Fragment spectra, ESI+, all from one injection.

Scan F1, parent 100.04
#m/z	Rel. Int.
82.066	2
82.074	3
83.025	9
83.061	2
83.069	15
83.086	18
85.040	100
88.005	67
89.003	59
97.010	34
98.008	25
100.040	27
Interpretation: Unassigned. RT = 695 s

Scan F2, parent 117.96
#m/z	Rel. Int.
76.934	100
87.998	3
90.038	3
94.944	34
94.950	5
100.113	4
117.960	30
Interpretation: Reads as inorganic or metal-containing ion. A better scan would help confirm this. (p = 0.73). RT = 695 s

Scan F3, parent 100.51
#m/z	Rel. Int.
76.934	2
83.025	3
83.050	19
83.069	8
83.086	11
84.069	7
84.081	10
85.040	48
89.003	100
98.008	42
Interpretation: Unassigned. RT = 696 s

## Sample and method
Instrument: Q Exactive
Dose: 1 nM
Method: Q Exactive
Run type: standard
Material: mixture of 137 standard compounds
Project: 137 Standarts QE No Background
